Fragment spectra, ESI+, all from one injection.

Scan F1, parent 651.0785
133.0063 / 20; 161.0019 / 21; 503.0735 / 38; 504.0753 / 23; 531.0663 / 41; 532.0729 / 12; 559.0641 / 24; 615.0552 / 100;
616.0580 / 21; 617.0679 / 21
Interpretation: Neutral losses: 2 H2O to 615.0552. It comes off at 4.2 min.

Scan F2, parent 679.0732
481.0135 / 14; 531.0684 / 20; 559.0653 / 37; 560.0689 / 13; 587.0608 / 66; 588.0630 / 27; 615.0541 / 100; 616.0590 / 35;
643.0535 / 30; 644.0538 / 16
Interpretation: C35H19O15+; most likely C35H18O15 as [M+H]+. No structure assigned. Confidence 0.81. It comes off at 4.6 min.
Structure candidates for C35H18O15 [M+H]+, most likely first: Norbadione A, O=C(O)C(=C1OC(=O)C(c2cc3c4c(c(O)cc(C5=C(O)C(=C(C(=O)O)c6ccc(O)cc6)OC5=O)c4c2)OC3=O)=C1O)c1ccc(O)cc1 (7%); O=C(O)C(=C1OC(=O)C(c2cc3c4c(c(O)c(C5=C(O)C(=C(C(=O)O)c6ccc(O)cc6)OC5=O)cc4c2)OC3=O)=C1O)c1ccc(O)cc1 (3%); not listed (90%)

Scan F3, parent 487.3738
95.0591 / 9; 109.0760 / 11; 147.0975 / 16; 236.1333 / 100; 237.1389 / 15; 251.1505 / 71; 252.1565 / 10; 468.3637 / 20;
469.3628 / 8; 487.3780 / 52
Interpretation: By mass alone: 109.0760 C6H9N2+. It comes off at 5.1 min.

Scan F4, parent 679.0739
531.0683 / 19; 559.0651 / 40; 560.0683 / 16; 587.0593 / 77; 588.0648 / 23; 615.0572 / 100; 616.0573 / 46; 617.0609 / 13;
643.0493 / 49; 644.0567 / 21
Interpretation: C35H19O15+; most likely C35H18O15 as [M+H]+. No structure assigned. Confidence 0.80. It comes off at 5.4 min.
Structure candidates for C35H18O15 [M+H]+, most likely first: Norbadione A, O=C(O)C(=C1OC(=O)C(c2cc3c4c(c(O)cc(C5=C(O)C(=C(C(=O)O)c6ccc(O)cc6)OC5=O)c4c2)OC3=O)=C1O)c1ccc(O)cc1 (7%); O=C(O)C(=C1OC(=O)C(c2cc3c4c(c(O)c(C5=C(O)C(=C(C(=O)O)c6ccc(O)cc6)OC5=O)cc4c2)OC3=O)=C1O)c1ccc(O)cc1 (3%); not listed (90%)

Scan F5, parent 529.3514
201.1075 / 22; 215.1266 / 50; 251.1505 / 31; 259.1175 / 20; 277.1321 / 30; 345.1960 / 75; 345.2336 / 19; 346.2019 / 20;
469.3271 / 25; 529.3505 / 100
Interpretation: Neutral losses: C2H4O2 to 469.3271. It comes off at 5.5 min.

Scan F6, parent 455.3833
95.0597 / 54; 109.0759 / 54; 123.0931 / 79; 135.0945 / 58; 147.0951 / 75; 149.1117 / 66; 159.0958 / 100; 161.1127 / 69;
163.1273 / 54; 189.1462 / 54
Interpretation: By mass alone: 109.0759 C6H9N2+, 95.0597 C5H7N2+. It comes off at 5.9 min.

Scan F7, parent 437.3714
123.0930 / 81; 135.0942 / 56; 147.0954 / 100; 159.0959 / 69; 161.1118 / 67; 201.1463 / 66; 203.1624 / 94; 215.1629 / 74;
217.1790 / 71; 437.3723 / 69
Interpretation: No annotation. It comes off at 5.9 min.

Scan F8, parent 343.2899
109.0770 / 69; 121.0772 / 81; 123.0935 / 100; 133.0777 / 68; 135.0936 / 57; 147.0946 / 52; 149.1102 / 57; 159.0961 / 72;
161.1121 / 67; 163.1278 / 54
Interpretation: Unassigned. It comes off at 5.9 min.

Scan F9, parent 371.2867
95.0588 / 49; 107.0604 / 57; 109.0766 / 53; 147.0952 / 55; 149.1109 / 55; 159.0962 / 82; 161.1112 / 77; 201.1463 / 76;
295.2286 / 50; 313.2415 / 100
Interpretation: By mass alone: 109.0766 C6H9N2+, 107.0604 C6H7N2+. It comes off at 5.9 min.

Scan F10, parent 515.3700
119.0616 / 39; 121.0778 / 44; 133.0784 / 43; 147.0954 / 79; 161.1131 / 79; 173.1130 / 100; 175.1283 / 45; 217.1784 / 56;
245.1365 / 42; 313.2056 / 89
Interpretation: Unassigned. It comes off at 6.2 min.

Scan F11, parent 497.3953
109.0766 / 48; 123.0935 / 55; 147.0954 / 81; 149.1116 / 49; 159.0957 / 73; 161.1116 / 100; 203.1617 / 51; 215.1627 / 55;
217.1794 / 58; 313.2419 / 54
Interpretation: By mass alone: 109.0766 C6H9N2+. It comes off at 6.4 min.

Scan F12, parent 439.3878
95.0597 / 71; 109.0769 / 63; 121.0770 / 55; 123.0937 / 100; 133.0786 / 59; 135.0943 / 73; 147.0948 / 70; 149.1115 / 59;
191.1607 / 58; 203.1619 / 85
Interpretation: By mass alone: 95.0597 C5H7N2+. It comes off at 6.6 min.

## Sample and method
Organism or sample type: Pisolithus arhizus
MS platform: impact HD
Extract: methanol
Material: mushroom fruiting body tissue
Setting: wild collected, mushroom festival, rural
Title: Mount Pisgah Mushrooms 2019 Samples
Repository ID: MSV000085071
